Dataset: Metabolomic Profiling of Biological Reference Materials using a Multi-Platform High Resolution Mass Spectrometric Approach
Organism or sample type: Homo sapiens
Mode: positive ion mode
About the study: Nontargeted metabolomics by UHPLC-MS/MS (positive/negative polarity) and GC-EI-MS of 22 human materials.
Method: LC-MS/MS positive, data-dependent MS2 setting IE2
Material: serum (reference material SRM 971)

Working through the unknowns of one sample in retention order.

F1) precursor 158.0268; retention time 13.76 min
51.023[3]
53.039[56] C4H5+ (loss of C2H3NO2S)
57.070[25]
74.938[5]
77.038[4]
81.034[5] C5H5O+ (loss of CH3NOS)
92.948[2]
95.049[90] C6H7O+ (loss of HNOS)
102.091[100]
105.045[28]
107.070[35]
112.112[2]
115.964[8]
116.107[3]
116.961[3]
116.967[7]
133.975[5]
134.972[6]
135.101[12]
141.000[74] C6H5O2S+ (loss of NH3)
-> Ion formula C6H8NO2S+; adduct and structure open. Likely class: Benzene and substituted derivatives. A better scan would help confirm this. (p = 0.98)

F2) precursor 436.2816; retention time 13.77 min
57.070[5] C4H9+
60.081[4]
64.002[2]
69.070[4]
71.086[2]
81.070[5] C6H9+
85.028[4] C4H5O2+
86.096[8] C5H12N+
92.082[4]
95.086[5] C7H11+
104.107[9] C5H14NO+
109.101[3]
121.985[2]
155.010[9] C3H8O5P+
184.073[100] C5H15NO4P+
185.077[10]
225.099[3]
226.103[3]
362.305[15]
398.265[3]
-> Best ion formula, uncertain: C21H43NO6P+. (p = 0.66)

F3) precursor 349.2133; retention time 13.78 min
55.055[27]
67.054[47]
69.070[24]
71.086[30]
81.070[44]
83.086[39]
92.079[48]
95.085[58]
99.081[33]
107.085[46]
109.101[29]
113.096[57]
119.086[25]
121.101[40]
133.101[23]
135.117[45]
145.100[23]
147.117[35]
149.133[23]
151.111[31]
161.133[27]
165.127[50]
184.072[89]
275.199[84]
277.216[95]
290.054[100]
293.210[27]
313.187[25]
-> Fragments with one fitting formula: 165.127 C11H17O+, 161.133 C12H17+, 149.133 C11H17+, 147.117 C11H15+, 135.117 C10H15+, 133.101 C10H13+, 121.101 C9H13+, 119.086 C9H11+, 113.096 C7H13O+, 109.101 C8H13+, 107.085 C8H11+, 99.081 C6H11O+, 95.085 C7H11+, 83.086 C6H11+, 81.070 C6H9+, 71.086 C5H11+, 69.070 C5H9+, 67.054 C5H7+, 55.055 C4H7+. No formula scored well. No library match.

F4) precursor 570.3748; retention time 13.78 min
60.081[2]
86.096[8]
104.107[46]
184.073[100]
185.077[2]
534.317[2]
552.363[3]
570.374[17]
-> Formula candidates: C27H57NO9P+, score 0.74; C29H57KNO7+, score 0.10. The first would be C27H56NO9P as [M+H]+. If C27H57NO9P+: peaks explained: 184.073 C5H15NO4P+, 104.107 C5H14NO+, 86.096 C5H12N+. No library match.

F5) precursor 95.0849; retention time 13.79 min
51.995[7]
53.039[3]
53.998[17]
54.034[16]
55.054[22] C4H7+ (loss of C3H4)
67.054[71] C5H7+ (loss of C2H4)
74.949[1]
91.054[2]
91.091[2]
93.070[11]
95.085[100] C7H11+ (precursor)
-> Best ion formula, uncertain: C7H11+. A better scan would help confirm this. (p = 0.88)

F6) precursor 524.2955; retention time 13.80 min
60.081[3]
86.096[10] C5H12N+
104.107[53] C5H14NO+
125.000[3]
184.073[100] C5H15NO4P+
185.076[2]
198.089[12] C6H17NO4P+
290.055[3]
506.369[3]
-> A weak lead: LPC 16:2;O2, C24H46NO9P, [M+H]+. (p = 0.77)

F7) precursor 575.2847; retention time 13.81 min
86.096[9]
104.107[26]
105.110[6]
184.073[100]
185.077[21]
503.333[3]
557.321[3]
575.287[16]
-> Fragments with one fitting formula: 104.107 C5H14NO+, 86.096 C5H12N+. Possible markers: 104.107 (choline). No formula scored well. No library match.

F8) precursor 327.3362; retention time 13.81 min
56.049[5] C3H6N+
56.052[2]
61.039[11]
61.042[4]
67.053[2]
81.068[4]
83.084[2]
89.033[3]
95.084[5]
97.099[2]
109.099[3]
123.115[2]
184.073[4]
266.284[71] C18H36N+ (loss of C2H7NO)
284.294[15] C18H38NO+ (loss of C2H5N)
286.300[2]
291.196[3]
309.289[7]
310.310[100] C20H40NO+ (loss of NH3)
327.335[9] C20H43N2O+ (precursor)
-> Best ion formula, uncertain: C20H43N2O+. Another ion of the same compound would help confirm this. (p = 0.79)

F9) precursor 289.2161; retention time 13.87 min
92.080[2]
97.065[32] C6H9O+ (loss of C13H20O)
109.065[20] C7H9O+ (loss of C12H20O)
109.101[2] C8H13+ (loss of C11H16O2)
123.080[3] C8H11O+ (loss of C11H18O)
144.898[2]
147.117[2] C11H15+ (loss of C8H14O2)
253.195[6] C19H25+ (loss of 2 H2O)
271.169[3]
271.206[7] C19H27O+ (loss of H2O)
289.216[100] C19H29O2+ (precursor)
-> Tentatively Testosterone, CC12CCC(=O)C=C1CCC1C2CCC2(C)C(O)CCC12 (C19H28O2, [M+H]+). Likely class: Steroids and steroid derivatives. (p = 0.62).
Candidates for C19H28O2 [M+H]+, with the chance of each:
0.62 Testosterone, CC12CCC(=O)C=C1CCC1C2CCC2(C)C(O)CCC12
0.04 CC1CC2C(CCC3=CC(=O)CCC32C)C2CCC(O)C12
0.34 something else

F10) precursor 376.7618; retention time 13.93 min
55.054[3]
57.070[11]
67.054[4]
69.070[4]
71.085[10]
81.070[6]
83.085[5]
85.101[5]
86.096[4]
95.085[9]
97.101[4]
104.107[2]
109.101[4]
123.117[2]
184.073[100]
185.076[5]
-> Fragments with one fitting formula: 95.085 C7H11+, 85.101 C6H13+, 83.085 C6H11+, 81.070 C6H9+, 71.085 C5H11+, 57.070 C4H9+. No formula scored well. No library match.

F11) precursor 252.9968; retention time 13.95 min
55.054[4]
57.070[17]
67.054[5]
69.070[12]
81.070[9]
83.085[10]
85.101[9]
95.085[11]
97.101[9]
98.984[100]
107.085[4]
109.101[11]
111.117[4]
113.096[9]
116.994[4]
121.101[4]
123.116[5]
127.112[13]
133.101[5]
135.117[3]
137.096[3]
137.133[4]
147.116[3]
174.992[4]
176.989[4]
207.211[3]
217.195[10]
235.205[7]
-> No formula scored well. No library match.

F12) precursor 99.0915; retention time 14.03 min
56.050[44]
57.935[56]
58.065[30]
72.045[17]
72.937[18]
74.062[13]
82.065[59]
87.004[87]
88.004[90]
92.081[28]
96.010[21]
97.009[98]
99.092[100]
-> Ion formula C5H11N2+; adduct and structure open. A better scan would help confirm this.

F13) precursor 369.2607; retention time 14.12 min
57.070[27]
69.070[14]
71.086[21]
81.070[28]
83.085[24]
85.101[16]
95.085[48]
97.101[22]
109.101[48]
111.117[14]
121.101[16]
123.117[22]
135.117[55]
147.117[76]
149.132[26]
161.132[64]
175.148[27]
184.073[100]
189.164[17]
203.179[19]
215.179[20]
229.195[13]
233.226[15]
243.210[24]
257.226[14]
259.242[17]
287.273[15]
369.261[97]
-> Fragments with one fitting formula: 161.132 C12H17+, 149.132 C11H17+, 147.117 C11H15+, 135.117 C10H15+, 123.117 C9H15+, 121.101 C9H13+, 111.117 C8H15+, 109.101 C8H13+, 97.101 C7H13+, 95.085 C7H11+, 85.101 C6H13+, 83.085 C6H11+, 81.070 C6H9+, 71.086 C5H11+, 69.070 C5H9+, 57.070 C4H9+. No formula scored well. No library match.

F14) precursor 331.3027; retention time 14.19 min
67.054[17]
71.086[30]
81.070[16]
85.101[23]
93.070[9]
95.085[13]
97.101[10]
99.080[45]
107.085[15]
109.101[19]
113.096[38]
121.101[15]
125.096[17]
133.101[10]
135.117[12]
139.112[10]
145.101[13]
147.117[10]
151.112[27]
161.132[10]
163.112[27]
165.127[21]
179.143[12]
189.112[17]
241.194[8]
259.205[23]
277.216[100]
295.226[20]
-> Fragments with one fitting formula: 125.096 C8H13O+, 121.101 C9H13+, 113.096 C7H13O+, 109.101 C8H13+, 107.085 C8H11+, 99.080 C6H11O+, 97.101 C7H13+, 95.085 C7H11+, 93.070 C7H9+, 85.101 C6H13+, 81.070 C6H9+, 71.086 C5H11+, 67.054 C5H7+. No formula scored well. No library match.

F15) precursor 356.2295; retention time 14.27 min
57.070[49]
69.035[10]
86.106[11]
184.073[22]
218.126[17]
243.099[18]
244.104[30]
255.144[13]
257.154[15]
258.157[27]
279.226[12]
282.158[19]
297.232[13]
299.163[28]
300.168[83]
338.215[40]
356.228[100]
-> Losses from the precursor: C4H8 to 300.168. Fragments with one fitting formula: 57.070 C4H9+. No formula scored well. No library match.
